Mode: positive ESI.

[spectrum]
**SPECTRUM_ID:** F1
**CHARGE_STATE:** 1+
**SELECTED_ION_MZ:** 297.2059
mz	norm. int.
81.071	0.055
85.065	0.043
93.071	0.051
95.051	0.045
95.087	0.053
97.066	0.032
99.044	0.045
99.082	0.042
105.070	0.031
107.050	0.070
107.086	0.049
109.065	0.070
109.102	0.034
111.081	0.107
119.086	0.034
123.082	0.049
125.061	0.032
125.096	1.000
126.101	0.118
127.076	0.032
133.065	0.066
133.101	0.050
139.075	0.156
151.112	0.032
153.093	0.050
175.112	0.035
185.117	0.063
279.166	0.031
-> Ion formula probably C17H29O4+. RT 225 s.
Peak formulas, by exact mass: 81.071: C6H9+ | 85.065: C5H9O+ | 99.044: C5H7O2+ (C12H22O2 lost) | 107.050: C7H7O+ (C10H22O3 lost) | 107.086: C8H11+ (C9H18O4 lost) | 109.065: C7H9O+ (C10H20O3 lost) | 111.081: C7H11O+ (C10H18O3 lost) | 125.096: C8H13O+ (C9H16O3 lost) | 133.065: C9H9O+ (C8H20O3 lost) | 133.101: C10H13+ (C7H16O4 lost) | 139.075: C8H11O2+ (C9H18O2 lost) | 185.117: C10H17O3+ (C7H12O lost)

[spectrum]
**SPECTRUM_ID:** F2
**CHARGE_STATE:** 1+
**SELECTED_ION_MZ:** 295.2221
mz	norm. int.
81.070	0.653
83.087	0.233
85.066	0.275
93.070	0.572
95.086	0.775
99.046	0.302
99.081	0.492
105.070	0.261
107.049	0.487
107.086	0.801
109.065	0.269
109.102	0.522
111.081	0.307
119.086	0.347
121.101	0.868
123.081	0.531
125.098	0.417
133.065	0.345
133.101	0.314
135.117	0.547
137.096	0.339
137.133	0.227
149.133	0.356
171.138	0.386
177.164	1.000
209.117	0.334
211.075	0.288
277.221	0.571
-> By mass alone: 149.133 C11H17+, 137.133 C10H17+, 135.117 C10H15+, 133.101 C10H13+, 121.101 C9H13+, 119.086 C9H11+, 109.102 C8H13+, 107.086 C8H11+, 105.070 C8H9+, 95.086 C7H11+, 93.070 C7H9+, 81.070 C6H9+. RT 259 s.

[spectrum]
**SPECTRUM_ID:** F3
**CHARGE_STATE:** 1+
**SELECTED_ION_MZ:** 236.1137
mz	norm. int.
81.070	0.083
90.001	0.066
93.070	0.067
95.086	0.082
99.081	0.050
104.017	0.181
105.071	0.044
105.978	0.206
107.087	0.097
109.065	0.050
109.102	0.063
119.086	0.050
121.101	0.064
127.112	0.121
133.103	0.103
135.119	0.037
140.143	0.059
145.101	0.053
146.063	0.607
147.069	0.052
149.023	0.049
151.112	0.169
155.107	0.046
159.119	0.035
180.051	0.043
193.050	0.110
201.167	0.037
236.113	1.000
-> Tentative formulas, best first: C10H22NOS2+ 0.57. The first would be C10H21NOS2 as [M+H]+. Under C10H22NOS2+: main product ions: 180.051 C6H14NOS2+, 146.063 C6H12NOS+, 140.143 C9H18N+, 127.112 C8H15O+, 121.101 C9H13+, 119.086 C9H11+, 109.102 C8H13+, 109.065 C7H9O+, 105.978 C2H4NS2+, 104.017 C3H6NOS+, 99.081 C6H11O+, 95.086 C7H11+, 93.070 C7H9+, 90.001 C2H4NOS+, 81.070 C6H9+. RT 270 s.

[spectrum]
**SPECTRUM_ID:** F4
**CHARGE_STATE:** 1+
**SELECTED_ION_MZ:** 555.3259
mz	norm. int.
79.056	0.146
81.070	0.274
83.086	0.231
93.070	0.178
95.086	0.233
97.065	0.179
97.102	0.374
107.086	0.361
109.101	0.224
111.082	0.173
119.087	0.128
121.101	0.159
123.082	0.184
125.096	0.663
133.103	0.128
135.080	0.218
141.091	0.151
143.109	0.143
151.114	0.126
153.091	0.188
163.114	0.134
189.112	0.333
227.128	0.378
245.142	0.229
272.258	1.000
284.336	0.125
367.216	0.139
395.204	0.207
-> By mass alone: 141.091 C8H13O2+, 135.080 C9H11O+, 125.096 C8H13O+, 121.101 C9H13+, 109.101 C8H13+, 107.086 C8H11+, 97.102 C7H13+, 97.065 C6H9O+, 95.086 C7H11+, 93.070 C7H9+, 83.086 C6H11+, 81.070 C6H9+. RT 271 s.

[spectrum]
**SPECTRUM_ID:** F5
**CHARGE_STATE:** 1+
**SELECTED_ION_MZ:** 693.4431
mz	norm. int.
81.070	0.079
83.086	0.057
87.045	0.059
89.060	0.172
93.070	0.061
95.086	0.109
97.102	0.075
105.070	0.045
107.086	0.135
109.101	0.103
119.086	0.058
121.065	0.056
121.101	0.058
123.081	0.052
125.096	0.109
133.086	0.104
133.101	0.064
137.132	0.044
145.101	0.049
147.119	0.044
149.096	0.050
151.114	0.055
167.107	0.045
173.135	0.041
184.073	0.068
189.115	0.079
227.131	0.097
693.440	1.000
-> By mass alone: 149.096 C10H13O+, 145.101 C11H13+, 137.132 C10H17+, 133.101 C10H13+, 133.086 C6H13O3+, 125.096 C8H13O+, 123.081 C8H11O+, 121.101 C9H13+, 121.065 C8H9O+, 119.086 C9H11+, 109.101 C8H13+, 107.086 C8H11+, 105.070 C8H9+, 97.102 C7H13+, 95.086 C7H11+, 93.070 C7H9+, 89.060 C4H9O2+, 87.045 C4H7O2+, 83.086 C6H11+, 81.070 C6H9+. Often a marker: 133.086 (polyethylene glycol unit), 89.060 (polyethylene glycol unit); isomers are possible. RT 315 s.

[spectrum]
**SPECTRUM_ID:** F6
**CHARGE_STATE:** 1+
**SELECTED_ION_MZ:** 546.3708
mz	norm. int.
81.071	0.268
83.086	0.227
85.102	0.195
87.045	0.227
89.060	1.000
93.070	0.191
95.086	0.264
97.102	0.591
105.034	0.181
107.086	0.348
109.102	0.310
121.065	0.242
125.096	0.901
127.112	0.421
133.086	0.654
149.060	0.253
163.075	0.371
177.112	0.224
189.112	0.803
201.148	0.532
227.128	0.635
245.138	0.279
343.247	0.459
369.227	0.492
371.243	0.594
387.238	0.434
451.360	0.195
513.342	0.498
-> By mass alone: 133.086 C6H13O3+, 127.112 C8H15O+, 125.096 C8H13O+, 121.065 C8H9O+, 109.102 C8H13+, 107.086 C8H11+, 97.102 C7H13+, 95.086 C7H11+, 93.070 C7H9+, 89.060 C4H9O2+, 87.045 C4H7O2+, 85.102 C6H13+, 83.086 C6H11+, 81.071 C6H9+. Often a marker: 133.086 (polyethylene glycol unit), 89.060 (polyethylene glycol unit); isomers are possible. RT 322 s.

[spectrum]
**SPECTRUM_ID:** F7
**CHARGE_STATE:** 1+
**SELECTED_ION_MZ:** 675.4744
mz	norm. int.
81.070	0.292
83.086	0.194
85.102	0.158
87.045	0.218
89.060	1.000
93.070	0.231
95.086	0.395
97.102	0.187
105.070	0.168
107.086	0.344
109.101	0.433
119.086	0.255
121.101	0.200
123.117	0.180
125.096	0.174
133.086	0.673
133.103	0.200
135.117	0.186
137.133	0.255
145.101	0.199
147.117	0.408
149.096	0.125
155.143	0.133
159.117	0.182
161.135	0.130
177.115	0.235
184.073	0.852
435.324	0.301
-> By mass alone: 159.117 C12H15+, 155.143 C10H19O+, 149.096 C10H13O+, 147.117 C11H15+, 145.101 C11H13+, 137.133 C10H17+, 135.117 C10H15+, 133.086 C6H13O3+, 125.096 C8H13O+, 123.117 C9H15+, 121.101 C9H13+, 119.086 C9H11+, 109.101 C8H13+, 107.086 C8H11+, 105.070 C8H9+, 97.102 C7H13+, 95.086 C7H11+, 93.070 C7H9+, 89.060 C4H9O2+, 87.045 C4H7O2+, 85.102 C6H13+, 83.086 C6H11+, 81.070 C6H9+. Often a marker: 133.086 (polyethylene glycol unit), 89.060 (polyethylene glycol unit); isomers are possible. RT 338 s.

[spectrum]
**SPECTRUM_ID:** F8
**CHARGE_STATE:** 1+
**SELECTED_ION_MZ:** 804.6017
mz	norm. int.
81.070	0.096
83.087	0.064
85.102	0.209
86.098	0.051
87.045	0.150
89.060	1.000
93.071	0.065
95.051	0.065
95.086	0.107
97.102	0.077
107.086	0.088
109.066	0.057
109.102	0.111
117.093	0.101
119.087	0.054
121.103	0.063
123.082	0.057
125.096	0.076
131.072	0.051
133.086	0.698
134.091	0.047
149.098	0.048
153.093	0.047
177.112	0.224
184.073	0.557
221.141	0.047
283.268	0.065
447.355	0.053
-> By mass alone: 133.086 C6H13O3+, 125.096 C8H13O+, 109.102 C8H13+, 107.086 C8H11+, 97.102 C7H13+, 95.086 C7H11+, 89.060 C4H9O2+, 87.045 C4H7O2+, 85.102 C6H13+, 81.070 C6H9+. Often a marker: 133.086 (polyethylene glycol unit), 89.060 (polyethylene glycol unit); isomers are possible. RT 339 s.

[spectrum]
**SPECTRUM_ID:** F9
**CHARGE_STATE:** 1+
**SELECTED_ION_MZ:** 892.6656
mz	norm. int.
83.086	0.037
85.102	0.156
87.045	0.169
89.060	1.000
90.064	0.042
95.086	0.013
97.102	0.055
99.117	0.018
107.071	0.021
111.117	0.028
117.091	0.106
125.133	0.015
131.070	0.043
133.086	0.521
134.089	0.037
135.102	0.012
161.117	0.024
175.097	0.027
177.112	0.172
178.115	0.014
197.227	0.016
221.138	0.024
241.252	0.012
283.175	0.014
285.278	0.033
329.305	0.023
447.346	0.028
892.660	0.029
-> By mass alone: 133.086 C6H13O3+, 117.091 C6H13O2+, 97.102 C7H13+, 89.060 C4H9O2+, 87.045 C4H7O2+, 85.102 C6H13+. Often a marker: 133.086 (polyethylene glycol unit), 89.060 (polyethylene glycol unit); isomers are possible. RT 341 s.

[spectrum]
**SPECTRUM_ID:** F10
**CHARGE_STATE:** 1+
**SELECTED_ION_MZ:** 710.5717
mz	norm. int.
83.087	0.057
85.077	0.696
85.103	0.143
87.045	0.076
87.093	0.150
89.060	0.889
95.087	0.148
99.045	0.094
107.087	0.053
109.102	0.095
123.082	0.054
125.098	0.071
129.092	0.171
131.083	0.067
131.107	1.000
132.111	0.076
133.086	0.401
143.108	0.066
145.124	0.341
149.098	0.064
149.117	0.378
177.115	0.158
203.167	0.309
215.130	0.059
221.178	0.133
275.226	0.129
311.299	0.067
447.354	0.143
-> Ion formula probably C45H76NO5+. RT 354 s.
Peak formulas, by exact mass: 99.045: C5H7O2+ | 109.102: C8H13+ | 131.107: C7H15O2+ | 149.117: C7H17O3+ | 203.167: C14H21N+• | 221.178: C14H23NO+•

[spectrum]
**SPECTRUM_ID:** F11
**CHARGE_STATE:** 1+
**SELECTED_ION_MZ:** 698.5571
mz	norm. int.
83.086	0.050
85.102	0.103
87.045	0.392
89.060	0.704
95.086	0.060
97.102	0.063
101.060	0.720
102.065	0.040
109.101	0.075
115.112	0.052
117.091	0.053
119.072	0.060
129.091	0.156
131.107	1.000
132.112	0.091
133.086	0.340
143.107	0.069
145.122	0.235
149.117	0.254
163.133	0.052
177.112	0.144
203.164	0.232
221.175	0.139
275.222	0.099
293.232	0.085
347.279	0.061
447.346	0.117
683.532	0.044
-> Tentative formulas, best first: C40H76NO8+ 0.88. The first would be C40H75NO8 as [M+H]+. Under C40H76NO8+: fragments: 347.279 C19H39O5+, 293.232 C15H33O5+, 275.222 C15H31O4+, 221.175 C11H25O4+, 203.164 C11H23O3+, 163.133 C8H19O3+, 149.117 C7H17O3+, 145.122 C8H17O2+, 143.107 C8H15O2+, 131.107 C7H15O2+, 129.091 C7H13O2+, 117.091 C6H13O2+, 115.112 C7H15O+, 109.101 C8H13+, 101.060 C5H9O2+, 97.102 C7H13+, 95.086 C7H11+, 87.045 C4H7O2+, 85.102 C6H13+, 83.086 C6H11+. RT 357 s.

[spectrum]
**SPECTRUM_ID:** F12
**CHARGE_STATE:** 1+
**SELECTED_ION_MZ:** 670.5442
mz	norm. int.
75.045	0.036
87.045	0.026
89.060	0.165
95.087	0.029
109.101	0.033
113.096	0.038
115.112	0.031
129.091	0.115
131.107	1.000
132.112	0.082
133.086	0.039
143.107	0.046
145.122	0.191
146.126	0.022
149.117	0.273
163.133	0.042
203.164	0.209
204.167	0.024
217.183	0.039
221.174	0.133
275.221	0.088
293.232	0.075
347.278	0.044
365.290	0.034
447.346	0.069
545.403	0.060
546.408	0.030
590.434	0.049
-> C35H76NO10+; most likely C35H72O10 as [M+NH4]+. No structure assigned. A better scan would help confirm this. RT 365 s.
Peak formulas, by exact mass: 129.091: C7H13O2+ | 131.107: C7H15O2+ | 143.107: C8H15O2+ | 145.122: C8H17O2+ | 149.117: C7H17O3+ | 163.133: C8H19O3+ | 203.164: C11H23O3+ | 221.174: C11H25O4+ | 275.221: C15H31O4+ | 293.232: C15H33O5+

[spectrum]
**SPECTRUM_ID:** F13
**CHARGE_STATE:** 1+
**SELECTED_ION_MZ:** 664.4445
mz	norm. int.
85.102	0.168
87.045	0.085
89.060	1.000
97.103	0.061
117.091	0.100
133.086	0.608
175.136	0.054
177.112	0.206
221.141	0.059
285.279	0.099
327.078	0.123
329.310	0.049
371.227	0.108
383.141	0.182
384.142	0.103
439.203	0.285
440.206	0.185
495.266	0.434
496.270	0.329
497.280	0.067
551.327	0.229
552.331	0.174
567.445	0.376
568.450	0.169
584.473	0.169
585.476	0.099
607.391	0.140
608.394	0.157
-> By mass alone: 133.086 C6H13O3+, 117.091 C6H13O2+, 89.060 C4H9O2+, 87.045 C4H7O2+, 85.102 C6H13+. Often a marker: 133.086 (polyethylene glycol unit), 89.060 (polyethylene glycol unit); isomers are possible. RT 365 s.

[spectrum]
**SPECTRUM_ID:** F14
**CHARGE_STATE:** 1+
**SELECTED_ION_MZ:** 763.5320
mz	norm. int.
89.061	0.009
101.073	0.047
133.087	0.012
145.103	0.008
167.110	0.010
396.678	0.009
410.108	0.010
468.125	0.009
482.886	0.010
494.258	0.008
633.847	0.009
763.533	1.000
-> Ion formula probably C39H80KO11+. This ion alone may not settle the call. RT 366 s.

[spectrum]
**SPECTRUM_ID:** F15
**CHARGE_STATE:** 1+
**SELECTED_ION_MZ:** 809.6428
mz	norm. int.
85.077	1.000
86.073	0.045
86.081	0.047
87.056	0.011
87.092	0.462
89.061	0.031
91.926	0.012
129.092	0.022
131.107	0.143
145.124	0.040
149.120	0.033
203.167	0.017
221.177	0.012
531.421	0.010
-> By mass alone: 131.107 C7H15O2+, 87.092 C4H11N2+, 85.077 C4H9N2+. RT 366 s.

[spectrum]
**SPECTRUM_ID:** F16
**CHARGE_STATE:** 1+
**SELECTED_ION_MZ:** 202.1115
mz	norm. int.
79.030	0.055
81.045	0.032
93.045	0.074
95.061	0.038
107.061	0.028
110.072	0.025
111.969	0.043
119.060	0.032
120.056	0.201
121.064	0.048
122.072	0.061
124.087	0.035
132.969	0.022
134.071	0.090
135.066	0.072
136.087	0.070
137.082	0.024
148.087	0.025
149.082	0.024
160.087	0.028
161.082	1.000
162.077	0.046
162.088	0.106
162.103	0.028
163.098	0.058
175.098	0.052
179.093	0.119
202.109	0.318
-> Unassigned. RT 367 s.

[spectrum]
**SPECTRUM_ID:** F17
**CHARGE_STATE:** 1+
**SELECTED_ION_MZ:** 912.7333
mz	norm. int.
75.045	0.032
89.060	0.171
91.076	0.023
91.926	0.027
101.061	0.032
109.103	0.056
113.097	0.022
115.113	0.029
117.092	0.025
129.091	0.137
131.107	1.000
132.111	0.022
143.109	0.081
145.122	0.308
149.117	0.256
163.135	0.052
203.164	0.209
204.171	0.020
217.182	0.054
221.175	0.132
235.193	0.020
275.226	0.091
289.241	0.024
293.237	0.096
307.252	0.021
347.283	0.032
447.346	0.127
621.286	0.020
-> By mass alone: 149.117 C7H17O3+, 145.122 C8H17O2+, 131.107 C7H15O2+, 129.091 C7H13O2+, 89.060 C4H9O2+. Often a marker: 89.060 (polyethylene glycol unit); isomers are possible. RT 405 s.

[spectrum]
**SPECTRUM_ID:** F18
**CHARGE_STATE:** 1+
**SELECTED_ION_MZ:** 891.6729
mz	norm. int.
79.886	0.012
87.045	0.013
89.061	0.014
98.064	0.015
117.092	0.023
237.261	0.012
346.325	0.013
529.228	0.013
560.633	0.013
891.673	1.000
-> Ion formula probably C47H96NaO13+. This ion alone may not settle the call. RT 415 s.

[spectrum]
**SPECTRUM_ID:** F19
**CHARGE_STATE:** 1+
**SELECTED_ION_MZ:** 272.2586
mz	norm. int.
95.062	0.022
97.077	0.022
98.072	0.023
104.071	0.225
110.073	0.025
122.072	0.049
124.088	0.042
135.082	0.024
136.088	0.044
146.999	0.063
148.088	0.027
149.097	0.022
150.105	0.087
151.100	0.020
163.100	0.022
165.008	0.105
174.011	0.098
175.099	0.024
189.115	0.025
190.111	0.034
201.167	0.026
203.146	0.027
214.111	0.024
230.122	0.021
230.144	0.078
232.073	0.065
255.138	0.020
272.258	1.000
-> Composition C16H34NO2+; not identified further. A better scan would help confirm this. RT 426 s.

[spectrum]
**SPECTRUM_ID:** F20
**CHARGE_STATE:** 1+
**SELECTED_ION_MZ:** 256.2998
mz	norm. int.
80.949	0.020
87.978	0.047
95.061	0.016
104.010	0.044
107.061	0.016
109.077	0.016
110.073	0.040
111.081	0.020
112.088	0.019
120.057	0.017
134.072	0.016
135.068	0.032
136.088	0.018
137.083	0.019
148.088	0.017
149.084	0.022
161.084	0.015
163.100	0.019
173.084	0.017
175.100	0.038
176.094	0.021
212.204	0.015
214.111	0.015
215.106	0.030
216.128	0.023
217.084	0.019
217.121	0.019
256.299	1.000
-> Not annotated. RT 446 s.

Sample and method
Listed for the study as a whole: Homo sapiens, environmental samples
Mass spectrometer: Orbitrap (Q-Exactive)
Preparation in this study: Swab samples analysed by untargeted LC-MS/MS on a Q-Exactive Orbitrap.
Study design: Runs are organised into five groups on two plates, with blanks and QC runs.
Material: swab
